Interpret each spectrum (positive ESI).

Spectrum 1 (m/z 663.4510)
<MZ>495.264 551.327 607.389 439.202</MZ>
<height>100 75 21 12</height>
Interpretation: [M+H]+ of C42H63O4P, probably Tris(2,4-di-tert-butylphenyl)phosphate, CC(C)(C)c1ccc(OP(=O)(Oc2ccc(C(C)(C)C)cc2C(C)(C)C)Oc2ccc(C(C)(C)C)cc2C(C)(C)C)c(C(C)(C)C)c1. Estimated probability 0.80. Retention time: 4866 s.
Peak formulas, by exact mass: 607.389 = C38H56O4P+ (C4H8 lost); 551.327 = C34H48O4P+; 495.264 = C30H40O4P+; 439.202 = C26H32O4P+
Ranked candidates for C42H63O4P [M+H]+: Tris(2,4-di-tert-butylphenyl)phosphate, CC(C)(C)c1ccc(OP(=O)(Oc2ccc(C(C)(C)C)cc2C(C)(C)C)Oc2ccc(C(C)(C)C)cc2C(C)(C)C)c(C(C)(C)C)c1: 0.80; tris(3,5-ditert-butylphenyl) phosphate, CC(C)(C)c1cc(OP(=O)(Oc2cc(C(C)(C)C)cc(C(C)(C)C)c2)Oc2cc(C(C)(C)C)cc(C(C)(C)C)c2)cc(C(C)(C)C)c1: 0.04; not listed: 0.16

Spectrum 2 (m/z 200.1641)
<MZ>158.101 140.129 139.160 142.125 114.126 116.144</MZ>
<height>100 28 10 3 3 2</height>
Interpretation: Ion formula probably C11H22NO2+. Some main peaks are unassigned, so the spectrum may be mixed. Retention time: 4928 s.

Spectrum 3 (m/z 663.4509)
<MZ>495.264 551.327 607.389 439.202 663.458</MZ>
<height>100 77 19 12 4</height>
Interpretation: [M+H]+ of C42H63O4P, probably Tris(2,4-di-tert-butylphenyl)phosphate, CC(C)(C)c1ccc(OP(=O)(Oc2ccc(C(C)(C)C)cc2C(C)(C)C)Oc2ccc(C(C)(C)C)cc2C(C)(C)C)c(C(C)(C)C)c1. Class: Organic phosphoric acids and derivatives. Estimated probability 0.80. Retention time: 4932 s.
Peak formulas, by exact mass: 663.458 = C42H64O4P+ (precursor); 607.389 = C38H56O4P+ (C4H8 lost); 551.327 = C34H48O4P+; 495.264 = C30H40O4P+; 439.202 = C26H32O4P+
Ranked candidates for C42H63O4P [M+H]+: Tris(2,4-di-tert-butylphenyl)phosphate, CC(C)(C)c1ccc(OP(=O)(Oc2ccc(C(C)(C)C)cc2C(C)(C)C)Oc2ccc(C(C)(C)C)cc2C(C)(C)C)c(C(C)(C)C)c1: 0.80; tris(3,5-ditert-butylphenyl) phosphate, CC(C)(C)c1cc(OP(=O)(Oc2cc(C(C)(C)C)cc(C(C)(C)C)c2)Oc2cc(C(C)(C)C)cc(C(C)(C)C)c2)cc(C(C)(C)C)c1: 0.04; not listed: 0.16

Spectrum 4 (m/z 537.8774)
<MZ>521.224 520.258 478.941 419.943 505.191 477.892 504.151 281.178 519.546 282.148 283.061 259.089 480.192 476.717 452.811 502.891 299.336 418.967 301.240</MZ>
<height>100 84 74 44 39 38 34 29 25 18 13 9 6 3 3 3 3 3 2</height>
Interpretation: Reads as inorganic or metal-containing ion. A better scan would help confirm this. Estimated probability 0.78. Retention time: 4923 s.

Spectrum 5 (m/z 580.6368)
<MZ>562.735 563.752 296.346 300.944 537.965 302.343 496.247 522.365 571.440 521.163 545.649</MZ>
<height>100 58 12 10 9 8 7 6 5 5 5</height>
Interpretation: Reads as inorganic or metal-containing ion. Estimated probability 0.65. Retention time: 4920 s.

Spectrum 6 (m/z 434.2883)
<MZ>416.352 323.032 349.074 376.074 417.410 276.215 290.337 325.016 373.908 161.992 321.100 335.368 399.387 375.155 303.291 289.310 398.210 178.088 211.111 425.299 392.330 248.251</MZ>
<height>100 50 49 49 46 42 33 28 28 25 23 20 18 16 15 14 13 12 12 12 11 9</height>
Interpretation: Ion formula probably C25H40NO5+. Some main peaks are unassigned, so the spectrum may be mixed. Retention time: 4942 s.

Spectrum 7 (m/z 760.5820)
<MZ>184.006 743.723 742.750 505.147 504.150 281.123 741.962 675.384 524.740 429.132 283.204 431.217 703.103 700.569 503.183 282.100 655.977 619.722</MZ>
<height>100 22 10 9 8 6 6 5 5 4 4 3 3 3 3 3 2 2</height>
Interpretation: The ion is C42H83NO8P+. A better scan would help confirm this. Estimated probability 0.90. Retention time: 4916 s.

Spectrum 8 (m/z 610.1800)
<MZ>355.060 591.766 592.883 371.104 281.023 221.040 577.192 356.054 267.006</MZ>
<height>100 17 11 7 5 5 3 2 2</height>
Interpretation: Reads as siloxane background ion. A better scan would help confirm this. Estimated probability 0.93. Retention time: 4915 s.

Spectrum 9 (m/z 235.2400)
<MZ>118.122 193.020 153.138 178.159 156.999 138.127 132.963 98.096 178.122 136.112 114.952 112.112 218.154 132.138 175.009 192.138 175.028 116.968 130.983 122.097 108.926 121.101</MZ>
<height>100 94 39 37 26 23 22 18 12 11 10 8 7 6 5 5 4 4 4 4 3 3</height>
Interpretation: Possibly a dimer of the ion at 118.122. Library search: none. No formula scored well. Retention time: 4966 s.

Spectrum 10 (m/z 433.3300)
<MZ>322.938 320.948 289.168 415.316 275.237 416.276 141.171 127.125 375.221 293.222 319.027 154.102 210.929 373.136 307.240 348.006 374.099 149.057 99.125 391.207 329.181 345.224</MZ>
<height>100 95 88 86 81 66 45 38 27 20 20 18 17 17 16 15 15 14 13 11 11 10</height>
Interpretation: Ion formula probably C27H45O4+. Some main peaks are unassigned, so the spectrum may be mixed. Retention time: 4945 s.

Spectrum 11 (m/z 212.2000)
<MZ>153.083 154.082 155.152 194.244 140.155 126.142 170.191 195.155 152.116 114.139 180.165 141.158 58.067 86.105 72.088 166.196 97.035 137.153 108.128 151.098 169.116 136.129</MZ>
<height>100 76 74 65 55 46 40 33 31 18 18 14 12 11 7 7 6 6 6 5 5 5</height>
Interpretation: Ion formula probably C13H26NO+. Some main peaks are unassigned, so the spectrum may be mixed. Retention time: 4953 s.

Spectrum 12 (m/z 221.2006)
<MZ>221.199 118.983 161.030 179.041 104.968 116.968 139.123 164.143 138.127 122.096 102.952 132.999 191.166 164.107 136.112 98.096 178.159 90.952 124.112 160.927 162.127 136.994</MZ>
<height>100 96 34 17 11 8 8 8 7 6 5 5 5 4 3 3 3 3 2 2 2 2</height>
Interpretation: Ion formula probably C14H25N2+. Another ion of the same compound would help confirm this. Retention time: 4935 s.

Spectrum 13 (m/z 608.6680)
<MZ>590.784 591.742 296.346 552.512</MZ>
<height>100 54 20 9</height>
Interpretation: Reads as inorganic or metal-containing ion. A better scan would help confirm this. Estimated probability 0.78. Retention time: 4883 s.

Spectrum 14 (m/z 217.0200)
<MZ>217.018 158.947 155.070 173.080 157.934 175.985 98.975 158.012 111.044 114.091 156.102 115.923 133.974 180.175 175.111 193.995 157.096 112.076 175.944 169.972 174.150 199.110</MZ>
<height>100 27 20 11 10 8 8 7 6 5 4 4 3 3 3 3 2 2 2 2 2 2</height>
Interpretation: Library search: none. No formula scored well. Retention time: 4926 s.

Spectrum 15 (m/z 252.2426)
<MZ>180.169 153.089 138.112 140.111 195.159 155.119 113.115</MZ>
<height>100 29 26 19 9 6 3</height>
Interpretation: The ion is C15H30N3+. A better scan would help confirm this. Some main peaks are unassigned, so the spectrum may be mixed. Retention time: 4955 s.

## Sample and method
Organism: Homo sapiens
Mass spectrometer: LTQ Orbitrap Velos
Run details: treatment: mock infection; method: lipidomics, positive mode, LTQ Orbitrap Velos, HSS T3 column; material: primary human airway epithelial cells; time: 48 h; extract: MPLEx chloroform/methanol, organic phase
Project: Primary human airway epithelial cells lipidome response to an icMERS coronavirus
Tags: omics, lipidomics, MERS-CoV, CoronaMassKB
